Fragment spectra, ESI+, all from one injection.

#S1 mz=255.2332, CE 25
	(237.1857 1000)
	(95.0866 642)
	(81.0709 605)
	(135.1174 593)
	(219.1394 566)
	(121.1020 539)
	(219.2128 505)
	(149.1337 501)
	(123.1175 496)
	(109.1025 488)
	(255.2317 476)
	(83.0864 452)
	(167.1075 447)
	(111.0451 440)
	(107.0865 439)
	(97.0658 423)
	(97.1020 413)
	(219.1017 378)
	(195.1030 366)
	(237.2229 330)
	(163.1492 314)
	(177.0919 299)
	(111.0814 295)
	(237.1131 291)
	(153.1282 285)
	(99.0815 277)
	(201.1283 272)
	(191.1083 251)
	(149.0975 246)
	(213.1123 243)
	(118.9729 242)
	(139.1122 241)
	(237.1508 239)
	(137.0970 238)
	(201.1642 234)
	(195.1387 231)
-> The ion is C16H31O2+. The spectrum may be mixed. Elutes at 14.8 min.

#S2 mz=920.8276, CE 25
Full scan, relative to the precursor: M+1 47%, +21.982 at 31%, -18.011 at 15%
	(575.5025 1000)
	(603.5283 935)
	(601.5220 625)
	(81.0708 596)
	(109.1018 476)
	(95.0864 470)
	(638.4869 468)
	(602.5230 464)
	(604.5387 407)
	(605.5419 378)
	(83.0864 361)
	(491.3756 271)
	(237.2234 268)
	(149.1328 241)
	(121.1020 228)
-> Low-mass fragments fit 109.1018 C8H13+, 95.0864 C7H11+, 81.0708 C6H9+. Elutes at 15.4 min.

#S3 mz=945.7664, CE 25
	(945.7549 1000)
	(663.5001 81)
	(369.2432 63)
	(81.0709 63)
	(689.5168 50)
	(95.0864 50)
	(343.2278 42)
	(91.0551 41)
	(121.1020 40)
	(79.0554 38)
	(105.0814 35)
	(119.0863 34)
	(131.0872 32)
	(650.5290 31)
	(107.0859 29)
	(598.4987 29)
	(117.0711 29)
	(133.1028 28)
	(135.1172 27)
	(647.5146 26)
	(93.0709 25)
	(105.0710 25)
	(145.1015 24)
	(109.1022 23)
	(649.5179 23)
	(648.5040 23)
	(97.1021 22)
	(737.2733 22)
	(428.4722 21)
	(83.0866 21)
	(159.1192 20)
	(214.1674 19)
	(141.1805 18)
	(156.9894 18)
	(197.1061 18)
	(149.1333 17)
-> Low-mass fragments fit 95.0864 C7H11+, 91.0551 C7H7+, 81.0709 C6H9+. Elutes at 15.7 min.

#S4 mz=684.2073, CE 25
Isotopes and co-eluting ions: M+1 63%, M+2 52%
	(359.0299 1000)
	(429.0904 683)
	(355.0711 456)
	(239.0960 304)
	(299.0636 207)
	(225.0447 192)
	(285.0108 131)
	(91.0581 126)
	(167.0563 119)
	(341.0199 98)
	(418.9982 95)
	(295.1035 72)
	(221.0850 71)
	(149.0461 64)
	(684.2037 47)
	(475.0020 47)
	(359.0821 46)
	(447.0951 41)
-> Reads as siloxane background ion. Elutes at 14.5 min.

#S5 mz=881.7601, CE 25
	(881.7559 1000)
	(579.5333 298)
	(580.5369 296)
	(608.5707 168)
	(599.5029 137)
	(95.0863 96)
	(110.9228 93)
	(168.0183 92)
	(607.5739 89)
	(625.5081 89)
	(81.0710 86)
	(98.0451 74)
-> Low-mass fragments fit 95.0863 C7H11+, 81.0710 C6H9+. Elutes at 14.9 min.

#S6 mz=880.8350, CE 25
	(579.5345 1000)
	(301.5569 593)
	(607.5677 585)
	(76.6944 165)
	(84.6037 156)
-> The ion is C55H110NO6+. A better scan would help confirm this. Elutes at 14.9 min.

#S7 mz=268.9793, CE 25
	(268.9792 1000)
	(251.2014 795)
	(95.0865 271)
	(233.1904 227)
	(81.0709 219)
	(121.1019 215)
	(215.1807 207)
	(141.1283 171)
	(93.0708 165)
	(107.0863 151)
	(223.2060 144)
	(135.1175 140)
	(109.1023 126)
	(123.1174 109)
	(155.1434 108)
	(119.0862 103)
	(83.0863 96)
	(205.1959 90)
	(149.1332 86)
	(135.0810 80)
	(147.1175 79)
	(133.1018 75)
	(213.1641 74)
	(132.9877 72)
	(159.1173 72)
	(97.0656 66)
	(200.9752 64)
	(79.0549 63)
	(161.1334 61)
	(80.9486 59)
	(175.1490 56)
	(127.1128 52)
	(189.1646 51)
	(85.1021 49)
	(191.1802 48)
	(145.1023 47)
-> Unknown. The spectrum may be mixed. Elutes at 15.2 min.

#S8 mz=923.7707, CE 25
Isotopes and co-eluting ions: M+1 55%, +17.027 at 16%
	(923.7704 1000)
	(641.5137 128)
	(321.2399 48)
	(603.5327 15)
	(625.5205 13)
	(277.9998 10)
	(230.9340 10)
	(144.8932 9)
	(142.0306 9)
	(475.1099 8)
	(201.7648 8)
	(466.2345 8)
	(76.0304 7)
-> The ion is C57H104NaO7+. Another ion of the same compound would help confirm this. Elutes at 15.4 min.

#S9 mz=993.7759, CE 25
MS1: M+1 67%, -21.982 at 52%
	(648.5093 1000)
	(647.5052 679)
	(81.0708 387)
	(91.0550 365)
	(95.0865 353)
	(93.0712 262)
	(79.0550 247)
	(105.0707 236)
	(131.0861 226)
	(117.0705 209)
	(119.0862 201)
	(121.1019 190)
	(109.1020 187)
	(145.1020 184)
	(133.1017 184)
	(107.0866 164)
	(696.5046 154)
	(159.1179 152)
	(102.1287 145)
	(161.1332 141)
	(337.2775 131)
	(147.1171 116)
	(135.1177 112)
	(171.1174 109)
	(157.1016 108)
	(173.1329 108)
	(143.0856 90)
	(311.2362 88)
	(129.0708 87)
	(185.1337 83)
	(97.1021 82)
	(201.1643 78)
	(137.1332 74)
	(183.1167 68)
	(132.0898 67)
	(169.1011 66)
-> The ion is C65H102NO6+. The selected precursor is its M+1 isotope peak. Elutes at 15.5 min.

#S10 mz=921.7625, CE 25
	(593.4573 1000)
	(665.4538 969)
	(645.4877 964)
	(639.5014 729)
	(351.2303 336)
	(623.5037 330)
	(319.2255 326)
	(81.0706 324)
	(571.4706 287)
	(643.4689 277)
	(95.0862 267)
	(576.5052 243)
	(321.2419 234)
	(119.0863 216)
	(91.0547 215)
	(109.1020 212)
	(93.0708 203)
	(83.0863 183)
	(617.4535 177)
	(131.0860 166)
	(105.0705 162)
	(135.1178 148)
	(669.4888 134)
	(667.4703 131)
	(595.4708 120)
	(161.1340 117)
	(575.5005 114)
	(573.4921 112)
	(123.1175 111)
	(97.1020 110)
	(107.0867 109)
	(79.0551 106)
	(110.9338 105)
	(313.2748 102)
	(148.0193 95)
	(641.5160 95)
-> Low-mass fragments fit 119.0863 C9H11+, 95.0862 C7H11+, 81.0706 C6H9+. The spectrum may be mixed. Elutes at 15.6 min.

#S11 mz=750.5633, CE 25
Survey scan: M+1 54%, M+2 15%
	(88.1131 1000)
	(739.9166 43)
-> Formula candidates: C54H72NO+ 0.12. Low-mass fragments fit 88.1131 C5H14N+. Elutes at 14.6 min.

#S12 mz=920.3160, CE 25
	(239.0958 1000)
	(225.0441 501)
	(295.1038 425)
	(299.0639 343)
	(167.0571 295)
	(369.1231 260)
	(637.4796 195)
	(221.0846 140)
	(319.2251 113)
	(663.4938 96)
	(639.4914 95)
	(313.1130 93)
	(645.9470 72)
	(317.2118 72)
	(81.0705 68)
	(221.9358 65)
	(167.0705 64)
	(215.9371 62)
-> Reads as siloxane background ion. Elutes at 15.1 min.

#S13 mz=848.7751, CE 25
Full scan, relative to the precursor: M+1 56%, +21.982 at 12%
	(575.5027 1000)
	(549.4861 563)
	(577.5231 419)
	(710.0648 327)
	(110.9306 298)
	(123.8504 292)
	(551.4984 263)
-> The ion is C53H102NO6+. A better scan would help confirm this. Elutes at 14.9 min.

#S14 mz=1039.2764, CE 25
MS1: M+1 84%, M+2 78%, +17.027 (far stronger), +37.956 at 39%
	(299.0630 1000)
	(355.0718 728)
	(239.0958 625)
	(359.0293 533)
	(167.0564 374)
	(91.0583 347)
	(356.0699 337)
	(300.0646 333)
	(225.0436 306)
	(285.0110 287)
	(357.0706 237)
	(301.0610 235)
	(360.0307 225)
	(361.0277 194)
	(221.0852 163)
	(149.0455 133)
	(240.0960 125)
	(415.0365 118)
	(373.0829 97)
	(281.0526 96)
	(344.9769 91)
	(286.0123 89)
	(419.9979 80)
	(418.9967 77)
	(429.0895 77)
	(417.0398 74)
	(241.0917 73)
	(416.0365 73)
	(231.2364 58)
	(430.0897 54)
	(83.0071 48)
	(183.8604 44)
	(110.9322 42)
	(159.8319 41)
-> Reads as siloxane background ion. Elutes at 15.2 min.

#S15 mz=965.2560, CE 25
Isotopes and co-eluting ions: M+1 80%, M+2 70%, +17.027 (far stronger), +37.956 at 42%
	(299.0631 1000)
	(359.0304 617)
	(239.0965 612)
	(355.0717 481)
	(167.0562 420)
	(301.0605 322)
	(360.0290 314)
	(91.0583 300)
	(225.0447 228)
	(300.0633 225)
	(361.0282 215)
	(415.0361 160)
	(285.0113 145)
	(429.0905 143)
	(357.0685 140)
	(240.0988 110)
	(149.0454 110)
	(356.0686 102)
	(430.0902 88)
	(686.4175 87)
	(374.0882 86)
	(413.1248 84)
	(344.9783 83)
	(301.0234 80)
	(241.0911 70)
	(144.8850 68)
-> Reads as siloxane background ion. Elutes at 14.6 min.

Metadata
Species: Mus musculus
Instrument: Thermo Q Exactive Plus Orbitrap
Sample: material: liver; genotype: LBP overexpression knock-in (LBP KI/KI); method: positive mode, reversed phase C18; time: 16 weeks; treatment: high-fat diet; chromatography: Reversed phase; ACQUITY UPLC CSH C18 (100 x 2.1mm,1.7um)
Project: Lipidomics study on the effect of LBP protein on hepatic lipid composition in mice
